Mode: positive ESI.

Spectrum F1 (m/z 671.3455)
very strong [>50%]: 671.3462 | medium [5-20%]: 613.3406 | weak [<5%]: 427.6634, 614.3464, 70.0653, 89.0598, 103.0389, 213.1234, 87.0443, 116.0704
Tentative composition C28H56NaO16+. A better scan would help confirm this. (p = 0.73). tR 188 s.

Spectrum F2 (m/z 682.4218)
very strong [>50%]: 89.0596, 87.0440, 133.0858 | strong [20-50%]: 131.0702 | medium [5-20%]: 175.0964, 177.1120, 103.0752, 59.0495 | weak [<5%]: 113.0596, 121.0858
C29H64NO16+; most likely C29H60O16 as [M+NH4]+. No structure assigned. (p = 0.76). tR 189 s.

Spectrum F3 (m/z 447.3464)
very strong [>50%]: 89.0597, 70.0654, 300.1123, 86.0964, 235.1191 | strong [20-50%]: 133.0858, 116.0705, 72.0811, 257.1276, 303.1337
Small ions: 116.0705 C5H10NO2+, 89.0597 C4H9O2+, 86.0964 C5H12N+, 72.0811 C4H10N+, 70.0654 C4H8N+. Commonly read as 89.0597 (polyethylene glycol unit), 86.0964 (leucine or isoleucine immonium), 70.0654 (proline immonium), though other structures fit. No formula scored well. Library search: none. tR 190 s.

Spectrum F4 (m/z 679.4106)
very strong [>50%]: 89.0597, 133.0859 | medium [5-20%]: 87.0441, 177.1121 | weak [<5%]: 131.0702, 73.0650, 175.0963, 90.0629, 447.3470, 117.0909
[M+H]+ of C30H62O16, probably HO-PEG15-OH, OCCOCCOCCOCCOCCOCCOCCOCCOCCOCCOCCOCCOCCOCCOCCO. Class: Organooxygen compounds. (p = 0.86). tR 191 s.
Structure candidates for C30H62O16 [M+H]+, most likely first: HO-PEG15-OH, OCCOCCOCCOCCOCCOCCOCCOCCOCCOCCOCCOCCOCCOCCOCCO 0.86 | none of these 0.14

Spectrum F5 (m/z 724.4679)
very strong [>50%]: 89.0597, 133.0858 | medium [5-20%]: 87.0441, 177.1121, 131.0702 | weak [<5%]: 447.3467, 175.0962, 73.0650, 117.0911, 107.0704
Tentative composition C32H70NO16+. (p = 0.59). tR 191 s.
Structure candidates for C32H66O16 [M+NH4]+, most likely first: OCCOCCOCCOCCOCCOCCOCCOCCCCOCCOCCOCCOCCOCCOCCOCCO (in silico) 0.11 | CCOCCOCCOCCOCCOCCOCCOCCOCCOCCOCCOCCOCCOCCOCCOCCO 0.04 | none of these 0.85

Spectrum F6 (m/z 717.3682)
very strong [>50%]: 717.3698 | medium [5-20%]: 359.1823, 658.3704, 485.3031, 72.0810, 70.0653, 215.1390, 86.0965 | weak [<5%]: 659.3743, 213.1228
Small ions: 86.0965 C5H12N+, 72.0810 C4H10N+, 70.0653 C4H8N+. Commonly read as 86.0965 (leucine or isoleucine immonium), 70.0653 (proline immonium), though other structures fit. No formula scored well. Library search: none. tR 191 s.

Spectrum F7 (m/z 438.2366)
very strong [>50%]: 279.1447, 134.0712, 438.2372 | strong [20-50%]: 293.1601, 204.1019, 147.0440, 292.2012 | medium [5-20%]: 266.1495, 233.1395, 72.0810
Tentative composition C25H32N3O4+. A better scan would help confirm this. (p = 0.54). tR 191 s.
Structure candidates for C25H31N3O4 [M+H]+, most likely first: Dicoumaroyl Spermidine, O=C(C=Cc1ccc(O)cc1)NCCCCNCCCNC(=O)C=Cc1ccc(O)cc1 0.24 | O=C1CC(c2ccc(O)cc2)NCCCN(C(=O)C=Cc2ccc(O)cc2)CCCCN1 0.04 | none of these 0.72

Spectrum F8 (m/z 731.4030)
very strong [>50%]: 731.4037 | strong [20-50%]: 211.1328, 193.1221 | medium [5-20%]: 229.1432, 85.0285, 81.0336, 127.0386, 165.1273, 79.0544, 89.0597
Small ions: 165.1273 C11H17O+, 127.0386 C6H7O3+, 89.0597 C4H9O2+, 85.0285 C4H5O2+, 81.0336 C5H5O+, 79.0544 C6H7+. Commonly read as 89.0597 (polyethylene glycol unit), though other structures fit. No formula scored well. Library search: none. tR 194 s.

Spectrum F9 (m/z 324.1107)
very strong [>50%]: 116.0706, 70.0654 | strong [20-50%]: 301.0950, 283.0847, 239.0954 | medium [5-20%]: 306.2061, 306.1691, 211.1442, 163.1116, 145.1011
Small ions: 163.1116 C11H15O+, 145.1011 C11H13+, 116.0706 C5H10NO2+, 70.0654 C4H8N+. Commonly read as 70.0654 (proline immonium), though other structures fit. No formula scored well. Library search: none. tR 195 s.

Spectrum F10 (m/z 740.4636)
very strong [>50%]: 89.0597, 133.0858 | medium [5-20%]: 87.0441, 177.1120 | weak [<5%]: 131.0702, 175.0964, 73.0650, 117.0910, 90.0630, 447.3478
[M+NH4]+ of C32H66O17, probably HO-PEG16-OH, OCCOCCOCCOCCOCCOCCOCCOCCOCCOCCOCCOCCOCCOCCOCCOCCO. Class: Organooxygen compounds. (p = 0.84). tR 195 s.
Structure candidates for C32H66O17 [M+NH4]+, most likely first: HO-PEG16-OH, OCCOCCOCCOCCOCCOCCOCCOCCOCCOCCOCCOCCOCCOCCOCCOCCO 0.84 | none of these 0.16

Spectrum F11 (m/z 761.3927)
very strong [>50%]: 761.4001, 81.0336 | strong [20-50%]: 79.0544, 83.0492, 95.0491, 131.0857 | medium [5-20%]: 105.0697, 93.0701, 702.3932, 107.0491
Small ions: 131.0857 C10H11+, 107.0491 C7H7O+, 105.0697 C8H9+, 95.0491 C6H7O+, 93.0701 C7H9+, 83.0492 C5H7O+, 81.0336 C5H5O+, 79.0544 C6H7+. No formula scored well. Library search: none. tR 196 s.

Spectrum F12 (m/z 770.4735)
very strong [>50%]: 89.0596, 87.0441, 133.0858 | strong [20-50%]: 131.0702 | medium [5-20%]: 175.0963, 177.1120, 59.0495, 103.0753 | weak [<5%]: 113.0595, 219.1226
Tentative composition C33H72NO18+. (p = 0.62). tR 198 s.

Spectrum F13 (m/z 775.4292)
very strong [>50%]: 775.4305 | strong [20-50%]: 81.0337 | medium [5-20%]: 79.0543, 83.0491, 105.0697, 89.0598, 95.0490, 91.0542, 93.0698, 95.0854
Small ions: 105.0697 C8H9+, 95.0490 C6H7O+, 93.0698 C7H9+, 91.0542 C7H7+, 89.0598 C4H9O2+, 83.0491 C5H7O+, 81.0337 C5H5O+, 79.0543 C6H7+. Commonly read as 91.0542 (benzyl or tropylium), 89.0598 (polyethylene glycol unit), though other structures fit. No formula scored well. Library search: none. tR 198 s.

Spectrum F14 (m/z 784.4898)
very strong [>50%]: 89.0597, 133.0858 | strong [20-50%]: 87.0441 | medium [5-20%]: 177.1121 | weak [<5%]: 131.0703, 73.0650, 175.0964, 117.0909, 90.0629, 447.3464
[M+NH4]+ of C34H70O18, probably HO-PEG17-OH, OCCOCCOCCOCCOCCOCCOCCOCCOCCOCCOCCOCCOCCOCCOCCOCCOCCO. Class: Organooxygen compounds. (p = 0.87). tR 198 s.
Structure candidates for C34H70O18 [M+NH4]+, most likely first: HO-PEG17-OH, OCCOCCOCCOCCOCCOCCOCCOCCOCCOCCOCCOCCOCCOCCOCCOCCOCCO 0.87 | none of these 0.13

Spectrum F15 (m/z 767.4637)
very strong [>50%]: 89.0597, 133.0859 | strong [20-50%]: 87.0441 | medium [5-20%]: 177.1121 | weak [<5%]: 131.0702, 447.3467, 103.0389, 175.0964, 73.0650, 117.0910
[M+H]+ of C34H70O18, probably HO-PEG17-OH, OCCOCCOCCOCCOCCOCCOCCOCCOCCOCCOCCOCCOCCOCCOCCOCCOCCO. Class: Organooxygen compounds. (p = 0.80). tR 199 s.
Structure candidates for C34H70O18 [M+H]+, most likely first: HO-PEG17-OH, OCCOCCOCCOCCOCCOCCOCCOCCOCCOCCOCCOCCOCCOCCOCCOCCOCCO 0.80 | none of these 0.20

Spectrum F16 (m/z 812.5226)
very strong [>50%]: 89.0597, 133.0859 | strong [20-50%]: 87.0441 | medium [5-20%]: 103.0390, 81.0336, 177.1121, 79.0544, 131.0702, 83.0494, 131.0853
C36H78NO18+; most likely C36H74O18 as [M+NH4]+. No structure assigned. Class: Organooxygen compounds. A better scan would help confirm this. (p = 0.81). tR 199 s.
Structure candidates for C36H74O18 [M+NH4]+, most likely first: CCC(COCCOCCOCCOCCOCCO)(COCCOCCOCCOCCOCCO)COCCOCCOCCOCCOCCO 0.29 | CCC(COCCOCCOCCOCCO)(COCCOCCOCCOCCO)COCCOCCOCCOCCOCCOCCOCCO (in silico) 0.04 | CCC(CO)(COCCOCCOCCOCCOCCOCCOCCO)COCCOCCOCCOCCOCCOCCOCCOCCO (in silico) 0.03 | none of these 0.64

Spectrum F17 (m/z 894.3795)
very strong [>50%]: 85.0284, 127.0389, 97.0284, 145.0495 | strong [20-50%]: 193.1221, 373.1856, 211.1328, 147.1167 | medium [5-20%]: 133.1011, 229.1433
Tentative composition C36H64NO24+. (p = 0.74). tR 200 s.

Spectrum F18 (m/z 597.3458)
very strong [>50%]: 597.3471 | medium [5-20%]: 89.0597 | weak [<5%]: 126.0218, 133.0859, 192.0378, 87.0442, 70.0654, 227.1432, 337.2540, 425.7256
Small ions: 89.0597 C4H9O2+, 87.0442 C4H7O2+, 70.0654 C4H8N+. Commonly read as 89.0597 (polyethylene glycol unit), 70.0654 (proline immonium), though other structures fit. No formula scored well. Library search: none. tR 200 s.

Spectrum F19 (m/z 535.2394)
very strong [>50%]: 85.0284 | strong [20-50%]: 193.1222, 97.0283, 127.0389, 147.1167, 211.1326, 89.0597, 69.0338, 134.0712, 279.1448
Small ions: 147.1167 C11H15+, 134.0712 C7H8N3+, 127.0389 C6H7O3+, 97.0283 C5H5O2+, 89.0597 C4H9O2+, 85.0284 C4H5O2+, 69.0338 C4H5O+. Commonly read as 89.0597 (polyethylene glycol unit), though other structures fit. Ranked ion formulas (unconfirmed): C25H35N4O9+, score 0.13. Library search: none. tR 200 s.

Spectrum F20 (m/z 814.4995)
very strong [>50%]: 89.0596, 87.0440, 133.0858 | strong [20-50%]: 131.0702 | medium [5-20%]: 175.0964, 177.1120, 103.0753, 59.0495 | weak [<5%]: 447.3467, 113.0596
C35H76NO19+; most likely C35H72O19 as [M+NH4]+. No structure assigned. A better scan would help confirm this. (p = 0.83). tR 201 s.
Structure candidates for C35H72O19 [M+NH4]+, most likely first: OCCOCCOCCOCCOCCOCCOCCOCCOCCOCCOCCOCCOCCOCCOCCOCCOCC(O)CO (in silico) 0.06 | OCCOCCOCCOCCOCC(COCCOCCOCCO)(COCCOCCOCCOCCO)COCCOCCOCCOCCO 0.04 | none of these 0.90

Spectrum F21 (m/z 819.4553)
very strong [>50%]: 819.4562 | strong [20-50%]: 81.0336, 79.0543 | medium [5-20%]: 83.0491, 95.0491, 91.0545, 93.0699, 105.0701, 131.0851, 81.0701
Small ions: 131.0851 C10H11+, 105.0701 C8H9+, 95.0491 C6H7O+, 93.0699 C7H9+, 91.0545 C7H7+, 83.0491 C5H7O+, 81.0336 C5H5O+, 79.0543 C6H7+. Commonly read as 91.0545 (benzyl or tropylium), though other structures fit. No formula scored well. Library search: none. tR 202 s.

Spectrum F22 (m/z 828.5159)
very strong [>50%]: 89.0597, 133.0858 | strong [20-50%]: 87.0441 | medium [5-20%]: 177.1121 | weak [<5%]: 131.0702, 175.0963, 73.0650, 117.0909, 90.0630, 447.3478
[M+NH4]+ of C36H74O19, probably OCCOCCOCCOCCOCCOCCOCCOCCOCCOCCOCCOCCOCCOCCOCCOCCOCCOCCO. Class: Organooxygen compounds. (p = 0.70). tR 202 s.
Structure candidates for C36H74O19 [M+NH4]+, most likely first: OCCOCCOCCOCCOCCOCCOCCOCCOCCOCCOCCOCCOCCOCCOCCOCCOCCOCCO 0.70 | none of these 0.30

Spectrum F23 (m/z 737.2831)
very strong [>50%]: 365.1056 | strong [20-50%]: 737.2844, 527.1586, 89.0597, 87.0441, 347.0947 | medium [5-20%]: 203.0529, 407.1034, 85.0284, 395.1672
Tentative composition C30H50NaO19+. This ion alone may not settle the call. (p = 0.72). tR 202 s.

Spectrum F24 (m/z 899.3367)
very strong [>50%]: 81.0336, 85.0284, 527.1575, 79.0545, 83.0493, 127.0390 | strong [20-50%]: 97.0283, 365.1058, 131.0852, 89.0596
Tentative composition C36H60NaO24+. This ion alone may not settle the call. (p = 0.71). tR 203 s.

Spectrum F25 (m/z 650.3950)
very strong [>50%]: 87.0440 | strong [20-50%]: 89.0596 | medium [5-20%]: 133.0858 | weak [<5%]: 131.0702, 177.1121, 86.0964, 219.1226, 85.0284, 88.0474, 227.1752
[M+NH4]+ of C28H56O15, probably CC(=O)OCCOCCOCCOCCOCCOCCOCCOCCOCCOCCOCCOCCOCCO. Class: Carboxylic acids and derivatives. (p = 0.75). tR 204 s.
Structure candidates for C28H56O15 [M+NH4]+, most likely first: CC(=O)OCCOCCOCCOCCOCCOCCOCCOCCOCCOCCOCCOCCOCCO 0.75 | none of these 0.25

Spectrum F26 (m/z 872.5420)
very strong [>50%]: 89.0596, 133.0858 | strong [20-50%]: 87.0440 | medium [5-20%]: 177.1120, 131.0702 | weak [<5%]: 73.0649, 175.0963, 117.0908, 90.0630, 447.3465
[M+NH4]+ of C38H78O20, probably OCCOCCOCCOCCOCCOCCOCCOCCOCCOCCOCCOCCOCCOCCOCCOCCOCCOCCOCCO. Class: Organooxygen compounds. (p = 0.73). tR 205 s.
Structure candidates for C38H78O20 [M+NH4]+, most likely first: OCCOCCOCCOCCOCCOCCOCCOCCOCCOCCOCCOCCOCCOCCOCCOCCOCCOCCOCCO 0.73 | none of these 0.27

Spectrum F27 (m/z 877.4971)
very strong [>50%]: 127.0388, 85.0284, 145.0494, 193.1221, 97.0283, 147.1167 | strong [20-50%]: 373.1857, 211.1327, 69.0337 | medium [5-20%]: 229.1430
[M+Na]+ of C38H78O20; best candidate, uncertain: OCCOCCOCCOCCOCCOCCOCCOCCOCCOCCOCCOCCOCCOCCOCCOCCOCCOCCOCCO. Class: Organooxygen compounds. This ion alone may not settle the call. (p = 0.68). tR 205 s.

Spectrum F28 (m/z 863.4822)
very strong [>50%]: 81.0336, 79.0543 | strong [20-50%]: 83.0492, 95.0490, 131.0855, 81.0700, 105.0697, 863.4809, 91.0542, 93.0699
Small ions: 131.0855 C10H11+, 105.0697 C8H9+, 95.0490 C6H7O+, 91.0542 C7H7+, 83.0492 C5H7O+, 81.0700 C6H9+, 81.0336 C5H5O+, 79.0543 C6H7+. Commonly read as 91.0542 (benzyl or tropylium), though other structures fit. No formula scored well. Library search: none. tR 206 s.

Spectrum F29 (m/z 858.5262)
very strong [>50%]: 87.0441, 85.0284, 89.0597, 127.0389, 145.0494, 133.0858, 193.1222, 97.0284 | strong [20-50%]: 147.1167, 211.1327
Small ions: 147.1167 C11H15+, 145.0494 C6H9O4+, 127.0389 C6H7O3+, 97.0284 C5H5O2+, 89.0597 C4H9O2+, 87.0441 C4H7O2+, 85.0284 C4H5O2+. Commonly read as 89.0597 (polyethylene glycol unit), though other structures fit. No formula scored well. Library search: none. tR 206 s.

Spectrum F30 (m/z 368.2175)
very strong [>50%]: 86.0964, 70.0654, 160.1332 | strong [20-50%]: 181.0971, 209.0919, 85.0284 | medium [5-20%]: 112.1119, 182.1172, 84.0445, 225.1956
Tentative composition C18H30N3O5+. (p = 0.80). tR 207 s.

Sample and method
Source: Homo sapiens
Instrument: Q Exactive
Study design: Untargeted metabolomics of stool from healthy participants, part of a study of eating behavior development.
Clinical group: healthy
Extract: ethanol-water (9:1)
Material: stool
Method: C18 RP-UHPLC, Q Exactive, positive mode
Data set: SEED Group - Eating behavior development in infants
